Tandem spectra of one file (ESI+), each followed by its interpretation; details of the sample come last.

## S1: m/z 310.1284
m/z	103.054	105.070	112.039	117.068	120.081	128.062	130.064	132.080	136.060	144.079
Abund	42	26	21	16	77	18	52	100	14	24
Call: Losses from the precursor: C6H12O6 to 130.064. By mass alone: 132.080 C9H10N+, 130.064 C9H8N+, 120.081 C8H10N+, 112.039 C5H6NO2+, 105.070 C8H9+, 103.054 C8H7+. Retention time: 81 s.

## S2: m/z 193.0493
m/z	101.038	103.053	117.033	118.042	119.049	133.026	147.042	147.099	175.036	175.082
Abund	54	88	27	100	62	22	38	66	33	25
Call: Ion formula C10H9O4+; adduct and structure open. Retention time: 81 s.

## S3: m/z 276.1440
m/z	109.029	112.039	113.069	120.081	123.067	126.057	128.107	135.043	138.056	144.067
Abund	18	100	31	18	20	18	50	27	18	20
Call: By mass alone: 112.039 C5H6NO2+. Retention time: 82 s.

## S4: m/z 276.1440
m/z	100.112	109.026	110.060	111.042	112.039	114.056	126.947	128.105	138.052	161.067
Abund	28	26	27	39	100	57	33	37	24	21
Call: Tentative composition C12H22NO6+. This spectrum alone may not be enough to confirm it. (p = 0.53). Retention time: 83 s.

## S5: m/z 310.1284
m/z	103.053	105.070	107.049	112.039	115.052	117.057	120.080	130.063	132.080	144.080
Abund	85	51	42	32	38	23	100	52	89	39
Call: Tentative composition C15H20NO6+. (p = 0.59). Retention time: 84 s.
Annotated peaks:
m/z 144.080 C10H10N+
m/z 132.080 C9H10N+
m/z 120.080 C8H10N+
m/z 117.057 C8H7N+•
m/z 112.039 C5H6NO2+
m/z 107.049 C7H7O+
m/z 105.070 C8H9+
m/z 103.053 C8H7+

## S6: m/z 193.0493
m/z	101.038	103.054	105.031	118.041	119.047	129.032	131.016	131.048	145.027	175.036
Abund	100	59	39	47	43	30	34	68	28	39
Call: Ion formula C10H9O4+; adduct and structure open. A better scan would help confirm this. (p = 0.96). Retention time: 84 s.
Annotated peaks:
m/z 131.048 C9H7O+ (loss of CH2O3)
m/z 129.032 C9H5O+ (loss of CH2O2 + H2O)
m/z 118.041 C8H6O+•
m/z 103.054 C8H7+ (loss of C2H2O4)
m/z 101.038 C8H5+ (loss of C2H4O4)

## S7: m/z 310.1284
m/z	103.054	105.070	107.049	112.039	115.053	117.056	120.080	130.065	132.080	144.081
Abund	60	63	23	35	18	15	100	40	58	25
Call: Losses from the precursor: C6H12O6 to 130.065, C8H13NO5 to 107.049. By mass alone: 132.080 C9H10N+, 130.065 C9H8N+, 120.080 C8H10N+, 112.039 C5H6NO2+, 105.070 C8H9+, 103.054 C8H7+. Retention time: 85 s.

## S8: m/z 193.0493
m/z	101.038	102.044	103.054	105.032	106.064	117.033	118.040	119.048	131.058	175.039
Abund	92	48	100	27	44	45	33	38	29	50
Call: Likely formula C10H8O4 ([M+H]+, ion C10H9O4+). (p = 0.87). Retention time: 86 s.
Annotated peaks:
m/z 119.048 C8H7O+ (loss of C2H2O3)
m/z 118.040 C8H6O+•
m/z 117.033 C8H5O+ (loss of C2H4O3)
m/z 105.032 C7H5O+ (loss of C3H4O3)
m/z 103.054 C8H7+ (loss of C2H2O4)
m/z 101.038 C8H5+ (loss of C2H4O4)

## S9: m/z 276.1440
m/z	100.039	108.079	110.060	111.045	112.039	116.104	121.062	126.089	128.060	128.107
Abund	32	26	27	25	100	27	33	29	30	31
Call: By mass alone: 128.107 C7H14NO+, 112.039 C5H6NO2+, 110.060 C6H8NO+, 100.039 C4H6NO2+. Retention time: 86 s.

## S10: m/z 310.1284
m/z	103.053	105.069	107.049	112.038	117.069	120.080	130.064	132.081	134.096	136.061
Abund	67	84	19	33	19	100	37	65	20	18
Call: Losses from the precursor: C6H8O6 to 134.096, C6H12O6 to 130.064, C8H13NO5 to 107.049. By mass alone: 136.061 C5H6N5+, 134.096 C9H12N+, 132.081 C9H10N+, 130.064 C9H8N+, 120.080 C8H10N+, 117.069 C9H9+, 112.038 C5H6NO2+, 107.049 C7H7O+, 105.069 C8H9+, 103.053 C8H7+. Ranked ion formulas (unconfirmed): C15H20NO6+, score 0.29. Retention time: 86 s.

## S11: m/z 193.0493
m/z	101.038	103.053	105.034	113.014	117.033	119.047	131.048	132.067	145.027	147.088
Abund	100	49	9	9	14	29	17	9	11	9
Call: Likely formula C10H8O4 ([M+H]+, ion C10H9O4+). A better scan would help confirm this. (p = 0.81). Retention time: 87 s.
Annotated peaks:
m/z 131.048 C9H7O+ (loss of CH2O3)
m/z 117.033 C8H5O+ (loss of C2H4O3)
m/z 103.053 C8H7+ (loss of C2H2O4)
m/z 101.038 C8H5+ (loss of C2H4O4)

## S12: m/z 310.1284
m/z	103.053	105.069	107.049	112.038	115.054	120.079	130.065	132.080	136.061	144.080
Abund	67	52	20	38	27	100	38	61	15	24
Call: Tentative composition C15H20NO6+. (p = 0.57). Retention time: 87 s.
Annotated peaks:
m/z 144.080 C10H10N+
m/z 136.061 C4H10NO4+
m/z 132.080 C9H10N+
m/z 130.065 C9H8N+
m/z 120.079 C8H10N+
m/z 115.054 C9H7+
m/z 112.038 C5H6NO2+
m/z 107.049 C7H7O+
m/z 105.069 C8H9+
m/z 103.053 C8H7+

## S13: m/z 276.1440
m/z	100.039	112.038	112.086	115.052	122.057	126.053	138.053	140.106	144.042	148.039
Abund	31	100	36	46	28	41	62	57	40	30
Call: By mass alone: 140.106 C8H14NO+, 112.086 C5H10N3+, 112.038 C5H6NO2+, 100.039 C4H6NO2+. Retention time: 88 s.

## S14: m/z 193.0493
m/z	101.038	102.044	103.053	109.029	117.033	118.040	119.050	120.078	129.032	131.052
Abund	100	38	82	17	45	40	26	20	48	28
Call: Ion formula C10H9O4+; adduct and structure open. A better scan would help confirm this. (p = 0.95). Retention time: 88 s.
Annotated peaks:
m/z 129.032 C9H5O+ (loss of CH2O2 + H2O)
m/z 118.040 C8H6O+•
m/z 117.033 C8H5O+ (loss of C2H4O3)
m/z 103.053 C8H7+ (loss of C2H2O4)
m/z 101.038 C8H5+ (loss of C2H4O4)

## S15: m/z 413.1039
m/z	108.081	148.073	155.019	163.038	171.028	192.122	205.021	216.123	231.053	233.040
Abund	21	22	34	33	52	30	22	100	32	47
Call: Losses from the precursor: C6H12O6 to 233.040. By mass alone: 171.028 C7H7O5+, 108.081 C7H10N+. Retention time: 88 s.

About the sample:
Organism: Oldenlandia diffusa
Instrument: 6545 Q-TOF LC/MS
Preparation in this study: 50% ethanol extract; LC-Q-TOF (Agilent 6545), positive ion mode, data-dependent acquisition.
Sample: material: herbal medicine (traditional Chinese medicine) extract; extract: 50% ethanol
Study: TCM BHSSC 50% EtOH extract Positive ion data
Keywords: TCM, 50% EtOH extract
MassIVE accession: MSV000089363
